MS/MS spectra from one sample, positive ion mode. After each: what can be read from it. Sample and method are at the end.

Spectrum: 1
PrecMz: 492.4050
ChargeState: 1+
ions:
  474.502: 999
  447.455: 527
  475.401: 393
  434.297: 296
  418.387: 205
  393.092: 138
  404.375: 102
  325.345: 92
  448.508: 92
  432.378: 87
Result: Tentative composition C30H54NO4+. Much of the strong signal is not assigned to this ion. Retention 82.6 min.

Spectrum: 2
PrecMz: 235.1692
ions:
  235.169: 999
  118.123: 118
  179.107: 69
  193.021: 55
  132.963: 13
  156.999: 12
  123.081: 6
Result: Losses from the precursor: C4H8 to 179.107. Formula: undetermined. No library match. Retention 77.9 min.

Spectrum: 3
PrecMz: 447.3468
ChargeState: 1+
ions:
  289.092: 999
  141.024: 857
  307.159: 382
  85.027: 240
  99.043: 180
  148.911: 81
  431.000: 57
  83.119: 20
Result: Tentative composition C28H47O4+. A better scan would help confirm this. Much of the strong signal is not assigned to this ion. Retention 80.9 min.

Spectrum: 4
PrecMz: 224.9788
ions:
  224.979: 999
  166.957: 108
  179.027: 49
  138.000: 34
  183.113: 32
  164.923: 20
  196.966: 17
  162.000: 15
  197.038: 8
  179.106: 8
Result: Formula: undetermined. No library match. Retention 84.6 min.

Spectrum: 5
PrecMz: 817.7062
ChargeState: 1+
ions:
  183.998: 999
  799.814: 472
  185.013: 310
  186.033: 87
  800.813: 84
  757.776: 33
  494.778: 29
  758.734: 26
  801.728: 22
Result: Tentative composition C47H96N2O6P+. The selected precursor is its M+2 isotope peak. Retention 75.1 min.

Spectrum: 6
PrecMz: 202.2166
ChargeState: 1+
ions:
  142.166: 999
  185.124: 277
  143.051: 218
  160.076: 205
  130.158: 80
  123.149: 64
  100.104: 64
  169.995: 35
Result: Tentative composition C12H28NO+. A better scan would help confirm this. Much of the strong signal is not assigned to this ion. Retention 80.1 min.

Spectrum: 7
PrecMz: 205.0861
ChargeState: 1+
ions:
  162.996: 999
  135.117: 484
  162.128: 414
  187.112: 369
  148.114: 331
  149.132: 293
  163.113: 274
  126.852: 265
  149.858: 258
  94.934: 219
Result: Formula: undetermined. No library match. Retention 80.3 min.

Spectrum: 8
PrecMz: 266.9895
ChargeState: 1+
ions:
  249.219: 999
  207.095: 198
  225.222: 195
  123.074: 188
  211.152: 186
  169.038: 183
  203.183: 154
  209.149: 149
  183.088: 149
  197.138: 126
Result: Likely inorganic or metal-containing ion. A better scan would help confirm this. Confidence 0.78. Retention 80.3 min.

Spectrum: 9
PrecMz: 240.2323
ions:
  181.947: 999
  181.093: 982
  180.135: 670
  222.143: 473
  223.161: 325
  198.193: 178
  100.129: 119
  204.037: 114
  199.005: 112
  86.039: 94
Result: Tentative composition C15H30NO+. A better scan would help confirm this. Much of the strong signal is not assigned to this ion. Retention 81.7 min.

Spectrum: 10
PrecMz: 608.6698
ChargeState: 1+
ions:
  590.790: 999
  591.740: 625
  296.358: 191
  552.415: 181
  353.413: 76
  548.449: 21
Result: Likely inorganic or metal-containing ion. Confidence 0.80. Retention 79.3 min.

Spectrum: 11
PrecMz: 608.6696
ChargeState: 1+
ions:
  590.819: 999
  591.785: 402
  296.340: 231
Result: Tentative composition C41H86NO+. Retention 75.0 min.

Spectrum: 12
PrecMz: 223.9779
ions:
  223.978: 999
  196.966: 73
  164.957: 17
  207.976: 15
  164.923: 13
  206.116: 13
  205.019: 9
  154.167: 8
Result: Likely inorganic or metal-containing ion. Confidence 0.80. Retention 79.0 min.

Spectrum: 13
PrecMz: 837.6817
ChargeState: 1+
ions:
  654.615: 999
  778.608: 406  # C44H86NNaO6P+
  146.982: 113  # C2H5NaO4P+
  184.073: 61
  837.682: 32  # C47H95N2NaO6P+ precursor
  632.637: 30
Result: Probably SM 42:1;O2, C47H95N2O6P, as [M+Na]+. Confidence 0.83. Retention 78.2 min.

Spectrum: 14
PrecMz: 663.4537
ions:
  607.429: 999  # C39H60O3P+
  551.356: 239
  646.837: 189
  644.755: 24
  608.119: 23
  646.031: 22
Result: Likely Tris(2,4-di-tert-butylphenyl)phosphate, CC(C)(C)c1ccc(OP(=O)(Oc2ccc(C(C)(C)C)cc2C(C)(C)C)Oc2ccc(C(C)(C)C)cc2C(C)(C)C)c(C(C)(C)C)c1 (C42H63O4P, [M+H]+). A better scan would help confirm this. Confidence 0.74. Retention 75.3 min.
Structure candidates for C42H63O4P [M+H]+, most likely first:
  0.74 Tris(2,4-di-tert-butylphenyl)phosphate, CC(C)(C)c1ccc(OP(=O)(Oc2ccc(C(C)(C)C)cc2C(C)(C)C)Oc2ccc(C(C)(C)C)cc2C(C)(C)C)c(C(C)(C)C)c1
  0.04 tris(3,5-ditert-butylphenyl) phosphate, CC(C)(C)c1cc(OP(=O)(Oc2cc(C(C)(C)C)cc(C(C)(C)C)c2)Oc2cc(C(C)(C)C)cc(C(C)(C)C)c2)cc(C(C)(C)C)c1
  0.22 something else

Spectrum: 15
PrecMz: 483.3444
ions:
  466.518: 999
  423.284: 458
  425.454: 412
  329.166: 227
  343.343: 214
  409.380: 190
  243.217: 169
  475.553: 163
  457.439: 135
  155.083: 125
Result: Tentative composition C29H48NaO4+. This ion alone may not settle the call. Much of the strong signal is not assigned to this ion. Retention 82.3 min.

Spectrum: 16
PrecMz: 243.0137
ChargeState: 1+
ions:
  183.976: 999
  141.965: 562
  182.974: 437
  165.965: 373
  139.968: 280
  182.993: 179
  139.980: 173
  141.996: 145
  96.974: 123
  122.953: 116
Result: Likely inorganic or metal-containing ion. Confidence 0.80. Retention 79.6 min.

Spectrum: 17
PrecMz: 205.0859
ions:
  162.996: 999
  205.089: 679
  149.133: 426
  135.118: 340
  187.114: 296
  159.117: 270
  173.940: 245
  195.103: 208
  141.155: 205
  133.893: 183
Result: Formula: undetermined. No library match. Retention 81.8 min.

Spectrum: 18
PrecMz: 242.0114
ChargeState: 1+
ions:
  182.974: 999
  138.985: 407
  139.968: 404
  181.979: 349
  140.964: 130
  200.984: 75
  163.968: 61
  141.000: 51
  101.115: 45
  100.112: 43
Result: Likely inorganic or metal-containing ion. Confidence 0.80. Retention 83.5 min.

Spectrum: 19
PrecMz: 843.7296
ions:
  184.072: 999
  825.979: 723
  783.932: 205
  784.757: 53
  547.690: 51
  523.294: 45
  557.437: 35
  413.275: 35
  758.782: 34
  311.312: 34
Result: Tentative composition C49H100N2O6P+. Retention 84.1 min.

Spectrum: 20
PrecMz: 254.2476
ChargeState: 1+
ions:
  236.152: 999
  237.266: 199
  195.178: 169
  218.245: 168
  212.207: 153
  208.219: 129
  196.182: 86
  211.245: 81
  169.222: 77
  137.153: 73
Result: Tentative composition C16H32NO+. A better scan would help confirm this. Much of the strong signal is not assigned to this ion. Retention 81.1 min.

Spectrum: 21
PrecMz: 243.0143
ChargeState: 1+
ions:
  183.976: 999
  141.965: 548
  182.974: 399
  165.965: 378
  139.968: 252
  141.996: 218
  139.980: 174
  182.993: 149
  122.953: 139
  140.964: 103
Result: Likely inorganic or metal-containing ion. Confidence 0.80. Retention 82.3 min.

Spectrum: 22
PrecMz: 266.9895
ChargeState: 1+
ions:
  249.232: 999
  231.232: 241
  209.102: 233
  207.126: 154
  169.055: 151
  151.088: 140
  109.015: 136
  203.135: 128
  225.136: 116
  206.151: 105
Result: Likely inorganic or metal-containing ion. A better scan would help confirm this. Confidence 0.78. Retention 83.4 min.

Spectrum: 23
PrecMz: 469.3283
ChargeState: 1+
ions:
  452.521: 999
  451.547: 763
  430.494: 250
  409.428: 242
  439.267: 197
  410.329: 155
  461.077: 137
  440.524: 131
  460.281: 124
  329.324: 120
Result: Tentative composition C28H46NaO4+. A better scan would help confirm this. Much of the strong signal is not assigned to this ion. Retention 76.9 min.

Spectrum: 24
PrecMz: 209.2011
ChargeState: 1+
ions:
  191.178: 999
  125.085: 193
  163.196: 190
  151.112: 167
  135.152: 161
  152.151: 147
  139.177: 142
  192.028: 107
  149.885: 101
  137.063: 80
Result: The ion is C13H25N2+. A better scan would help confirm this. Much of the strong signal is not assigned to this ion. Retention 75.7 min.

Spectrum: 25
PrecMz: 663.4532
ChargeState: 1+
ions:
  495.266: 999  # C30H40O4P+
  551.328: 746  # C34H48O4P+
  607.391: 211  # C38H56O4P+
  439.203: 128  # C26H32O4P+
Result: Likely Tris(2,4-di-tert-butylphenyl)phosphate, CC(C)(C)c1ccc(OP(=O)(Oc2ccc(C(C)(C)C)cc2C(C)(C)C)Oc2ccc(C(C)(C)C)cc2C(C)(C)C)c(C(C)(C)C)c1 (C42H63O4P, [M+H]+). Confidence 0.80. Retention 82.7 min.
Structure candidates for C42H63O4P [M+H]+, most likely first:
  0.80 Tris(2,4-di-tert-butylphenyl)phosphate, CC(C)(C)c1ccc(OP(=O)(Oc2ccc(C(C)(C)C)cc2C(C)(C)C)Oc2ccc(C(C)(C)C)cc2C(C)(C)C)c(C(C)(C)C)c1
  0.04 tris(3,5-ditert-butylphenyl) phosphate, CC(C)(C)c1cc(OP(=O)(Oc2cc(C(C)(C)C)cc(C(C)(C)C)c2)Oc2cc(C(C)(C)C)cc(C(C)(C)C)c2)cc(C(C)(C)C)c1
  0.16 something else

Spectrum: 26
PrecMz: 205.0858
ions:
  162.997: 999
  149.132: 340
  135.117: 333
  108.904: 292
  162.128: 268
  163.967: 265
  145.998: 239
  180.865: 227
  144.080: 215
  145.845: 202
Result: Formula: undetermined. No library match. Retention 83.3 min.

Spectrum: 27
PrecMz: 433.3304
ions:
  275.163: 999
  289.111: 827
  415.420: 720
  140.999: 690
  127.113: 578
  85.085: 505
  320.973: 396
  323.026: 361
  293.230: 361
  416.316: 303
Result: Tentative composition C27H45O4+. Much of the strong signal is not assigned to this ion. Retention 77.4 min.

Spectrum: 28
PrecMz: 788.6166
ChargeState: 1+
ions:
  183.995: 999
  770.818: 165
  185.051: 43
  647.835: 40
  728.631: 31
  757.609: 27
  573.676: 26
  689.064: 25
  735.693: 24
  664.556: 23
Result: A weak lead: PC 36:1, C44H86NO8P, [M+H]+. Confidence 0.58. Retention 79.5 min.

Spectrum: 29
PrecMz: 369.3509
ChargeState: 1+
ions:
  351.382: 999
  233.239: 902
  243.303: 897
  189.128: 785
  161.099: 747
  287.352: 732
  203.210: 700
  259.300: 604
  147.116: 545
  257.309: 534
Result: The ion is C27H45+. A better scan would help confirm this. Much of the strong signal is not assigned to this ion. Retention 77.7 min.

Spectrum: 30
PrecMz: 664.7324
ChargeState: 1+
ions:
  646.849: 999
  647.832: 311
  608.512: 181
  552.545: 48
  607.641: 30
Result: Likely inorganic or metal-containing ion. Confidence 0.65. Retention 76.4 min.

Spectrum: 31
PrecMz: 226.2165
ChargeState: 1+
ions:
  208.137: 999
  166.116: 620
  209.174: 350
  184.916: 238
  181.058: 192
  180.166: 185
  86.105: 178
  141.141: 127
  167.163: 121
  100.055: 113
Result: Tentative composition C14H28NO+. This ion alone may not settle the call. Much of the strong signal is not assigned to this ion. Retention 83.2 min.

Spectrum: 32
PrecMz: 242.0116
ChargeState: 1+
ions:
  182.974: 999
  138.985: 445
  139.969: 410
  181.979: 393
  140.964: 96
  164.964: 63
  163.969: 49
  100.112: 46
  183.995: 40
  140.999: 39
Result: Likely inorganic or metal-containing ion. Confidence 0.80. Retention 80.8 min.

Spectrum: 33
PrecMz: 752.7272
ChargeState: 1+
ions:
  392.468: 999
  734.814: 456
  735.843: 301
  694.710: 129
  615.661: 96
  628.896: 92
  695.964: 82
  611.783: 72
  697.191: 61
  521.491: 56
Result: Tentative composition C51H94NO2+. Much of the strong signal is not assigned to this ion. Retention 75.7 min.

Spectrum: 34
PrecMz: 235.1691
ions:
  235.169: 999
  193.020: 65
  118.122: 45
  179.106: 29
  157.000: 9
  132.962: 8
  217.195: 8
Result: Tentative composition C15H23O2+. This spectrum alone may not be enough to confirm it. Retention 76.9 min.

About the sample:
Source: Homo sapiens
Instrument: LTQ Orbitrap Velos
Method: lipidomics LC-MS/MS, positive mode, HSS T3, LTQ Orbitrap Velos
Treatment: mock infection (no virus)
Material: primary lung fibroblasts
Time: 12 h
Title: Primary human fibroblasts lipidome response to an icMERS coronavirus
